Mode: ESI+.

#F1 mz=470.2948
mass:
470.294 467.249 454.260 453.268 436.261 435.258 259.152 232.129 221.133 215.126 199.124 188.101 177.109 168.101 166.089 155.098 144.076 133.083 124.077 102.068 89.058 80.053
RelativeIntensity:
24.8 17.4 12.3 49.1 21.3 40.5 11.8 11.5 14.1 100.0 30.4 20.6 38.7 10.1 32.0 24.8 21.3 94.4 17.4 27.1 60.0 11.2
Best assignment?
Composition C21H44NO10+; not identified further. This scan alone may not settle the call. Eluted at 222 s.

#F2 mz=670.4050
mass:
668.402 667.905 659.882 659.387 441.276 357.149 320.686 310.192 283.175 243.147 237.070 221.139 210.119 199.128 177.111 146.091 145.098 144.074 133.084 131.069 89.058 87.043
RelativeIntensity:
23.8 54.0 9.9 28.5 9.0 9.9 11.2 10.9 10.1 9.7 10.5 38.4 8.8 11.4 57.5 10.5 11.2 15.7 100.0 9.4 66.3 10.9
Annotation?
Ion formula probably C31H60NO14+. This scan alone may not settle the call. Some main peaks are unassigned, so the spectrum may be mixed. Eluted at 220 s.

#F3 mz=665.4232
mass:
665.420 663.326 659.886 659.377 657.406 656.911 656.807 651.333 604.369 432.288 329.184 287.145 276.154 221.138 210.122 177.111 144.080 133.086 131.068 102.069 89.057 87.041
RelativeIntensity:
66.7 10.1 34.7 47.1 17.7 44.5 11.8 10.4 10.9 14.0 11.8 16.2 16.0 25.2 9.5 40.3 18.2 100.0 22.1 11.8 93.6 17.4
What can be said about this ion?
Ion formula probably C32H66KO11+. This scan alone may not settle the call. Some main peaks are unassigned, so the spectrum may be mixed. Eluted at 220 s.

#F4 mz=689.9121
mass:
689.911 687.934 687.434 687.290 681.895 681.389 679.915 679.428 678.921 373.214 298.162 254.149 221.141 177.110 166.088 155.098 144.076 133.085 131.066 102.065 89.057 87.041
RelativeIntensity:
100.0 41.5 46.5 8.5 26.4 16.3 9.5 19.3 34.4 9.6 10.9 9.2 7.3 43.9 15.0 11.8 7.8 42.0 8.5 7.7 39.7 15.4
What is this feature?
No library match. No formula scored well. Small ions: 144.076 C5H10N3O2+, 102.065 C3H8N3O+. Eluted at 221 s.

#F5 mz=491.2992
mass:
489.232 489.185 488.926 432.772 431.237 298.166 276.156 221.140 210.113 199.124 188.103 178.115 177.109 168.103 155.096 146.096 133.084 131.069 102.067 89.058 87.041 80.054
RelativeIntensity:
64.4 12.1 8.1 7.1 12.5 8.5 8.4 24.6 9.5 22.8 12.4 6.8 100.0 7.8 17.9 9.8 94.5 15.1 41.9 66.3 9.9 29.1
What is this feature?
Ion formula probably C28H43O7+. This scan alone may not settle the call. Some main peaks are unassigned, so the spectrum may be mixed. Eluted at 226 s.

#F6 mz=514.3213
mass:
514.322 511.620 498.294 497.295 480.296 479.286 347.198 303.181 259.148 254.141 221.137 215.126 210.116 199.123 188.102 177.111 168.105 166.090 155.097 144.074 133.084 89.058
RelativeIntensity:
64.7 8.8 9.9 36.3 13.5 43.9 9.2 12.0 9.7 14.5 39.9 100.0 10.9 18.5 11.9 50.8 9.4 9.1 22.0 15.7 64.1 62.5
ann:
[precursor] - - [C23H45O11+ (loss of NH3)] - [C23H43O10+ (loss of H2O + NH3)] - - [C20H19+] - [C10H21O5+] [C11H19O4+] - - - - - - - - - -
Identity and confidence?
C23H48NO11+; most likely C23H44O11 as [M+NH4]+. No structure assigned. This scan alone may not settle the call. Eluted at 226 s.
Ranked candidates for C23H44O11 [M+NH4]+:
  12% O=C(O)CCCCCCCC(=O)OCCOCCOCCOCCOCCOCCOCCO (in silico)
  5% O=C(CCCCCCCC(=O)OCCOCCOCCOCCO)OCCOCCOCCO (in silico)
  83% other

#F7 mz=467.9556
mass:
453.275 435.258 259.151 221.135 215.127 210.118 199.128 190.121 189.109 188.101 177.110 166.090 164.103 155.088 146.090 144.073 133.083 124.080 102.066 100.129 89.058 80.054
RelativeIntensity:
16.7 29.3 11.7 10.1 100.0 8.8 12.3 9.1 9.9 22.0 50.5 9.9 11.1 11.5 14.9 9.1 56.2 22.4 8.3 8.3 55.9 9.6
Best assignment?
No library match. No formula scored well. Small ions: 102.066 C3H8N3O+. Eluted at 223 s.

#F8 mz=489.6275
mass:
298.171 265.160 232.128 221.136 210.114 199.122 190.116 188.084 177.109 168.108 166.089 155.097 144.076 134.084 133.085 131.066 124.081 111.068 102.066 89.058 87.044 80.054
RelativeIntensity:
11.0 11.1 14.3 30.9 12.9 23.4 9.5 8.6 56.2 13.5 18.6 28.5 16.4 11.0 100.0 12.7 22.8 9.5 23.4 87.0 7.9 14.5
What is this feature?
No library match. No formula scored well. Small ions: 144.076 C5H10N3O2+, 87.044 C4H7O2+. Eluted at 225 s.

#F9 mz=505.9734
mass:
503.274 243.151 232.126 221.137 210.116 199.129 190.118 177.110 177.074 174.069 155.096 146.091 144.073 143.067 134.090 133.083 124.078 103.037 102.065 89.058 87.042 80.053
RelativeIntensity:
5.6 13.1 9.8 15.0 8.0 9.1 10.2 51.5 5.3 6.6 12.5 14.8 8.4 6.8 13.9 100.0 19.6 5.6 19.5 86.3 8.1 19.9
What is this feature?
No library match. No formula scored well. Small ions: 146.091 C5H12N3O2+, 102.065 C3H8N3O+. Eluted at 227 s.

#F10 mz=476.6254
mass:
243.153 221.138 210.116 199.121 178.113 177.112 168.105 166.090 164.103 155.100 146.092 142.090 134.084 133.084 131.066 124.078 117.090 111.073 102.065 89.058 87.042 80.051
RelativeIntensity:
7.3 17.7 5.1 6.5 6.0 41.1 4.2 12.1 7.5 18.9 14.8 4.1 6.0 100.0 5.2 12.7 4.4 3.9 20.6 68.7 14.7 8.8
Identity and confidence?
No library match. No formula scored well. Small ions: 146.092 C5H12N3O2+, 102.065 C3H8N3O+. Eluted at 224 s.

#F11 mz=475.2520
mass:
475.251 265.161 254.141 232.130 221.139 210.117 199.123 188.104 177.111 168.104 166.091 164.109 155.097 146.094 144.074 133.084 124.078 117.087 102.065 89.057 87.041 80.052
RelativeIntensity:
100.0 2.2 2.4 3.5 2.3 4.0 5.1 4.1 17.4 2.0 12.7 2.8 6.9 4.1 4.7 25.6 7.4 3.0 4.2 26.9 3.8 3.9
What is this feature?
Ion formula probably C21H40NaO10+. Another ion of the same compound would help confirm this. Eluted at 223 s.

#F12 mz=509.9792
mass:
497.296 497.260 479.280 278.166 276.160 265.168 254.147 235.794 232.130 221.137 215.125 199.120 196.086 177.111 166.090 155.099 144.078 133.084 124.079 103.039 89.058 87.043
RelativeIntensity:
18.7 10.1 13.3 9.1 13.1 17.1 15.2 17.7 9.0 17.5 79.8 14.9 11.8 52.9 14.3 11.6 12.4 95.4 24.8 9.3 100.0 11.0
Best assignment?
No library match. No formula scored well. Small ions: 103.039 C4H7O3+, 87.043 C4H7O2+. Eluted at 226 s.

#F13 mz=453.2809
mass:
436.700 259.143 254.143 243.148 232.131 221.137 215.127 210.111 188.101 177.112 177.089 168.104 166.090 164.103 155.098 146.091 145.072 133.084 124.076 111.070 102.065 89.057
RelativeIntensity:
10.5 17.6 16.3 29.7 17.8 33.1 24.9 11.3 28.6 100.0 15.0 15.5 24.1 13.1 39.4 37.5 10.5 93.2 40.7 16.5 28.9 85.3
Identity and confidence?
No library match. No formula scored well. Small ions: 146.091 C5H12N3O2+, 124.076 C7H10NO+. Eluted at 221 s.

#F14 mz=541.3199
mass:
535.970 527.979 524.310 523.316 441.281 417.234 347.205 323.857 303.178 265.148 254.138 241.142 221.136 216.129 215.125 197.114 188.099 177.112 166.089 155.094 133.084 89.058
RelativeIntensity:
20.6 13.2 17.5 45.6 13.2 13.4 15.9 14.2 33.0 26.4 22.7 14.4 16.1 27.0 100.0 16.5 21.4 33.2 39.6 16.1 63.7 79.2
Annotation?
Ion formula probably C25H49O12+. This scan alone may not settle the call. Some main peaks are unassigned, so the spectrum may be mixed. Eluted at 228 s.

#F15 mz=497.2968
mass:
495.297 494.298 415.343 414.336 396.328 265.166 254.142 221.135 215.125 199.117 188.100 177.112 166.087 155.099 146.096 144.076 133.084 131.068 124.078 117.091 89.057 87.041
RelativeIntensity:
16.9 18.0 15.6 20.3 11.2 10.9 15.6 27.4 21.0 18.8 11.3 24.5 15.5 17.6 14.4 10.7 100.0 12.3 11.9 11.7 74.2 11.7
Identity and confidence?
Ion formula probably C23H45O11+. This scan alone may not settle the call. Some main peaks are unassigned, so the spectrum may be mixed. Eluted at 225 s.

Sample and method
Sample origin: Homo sapiens
Acquired on: maXis
Preparation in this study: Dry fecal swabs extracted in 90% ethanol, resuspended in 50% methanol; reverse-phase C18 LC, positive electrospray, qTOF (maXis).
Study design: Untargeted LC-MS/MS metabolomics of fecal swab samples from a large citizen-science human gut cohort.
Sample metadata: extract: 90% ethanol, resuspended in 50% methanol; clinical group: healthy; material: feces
Dataset: AmericanGut3K dataset
Accession: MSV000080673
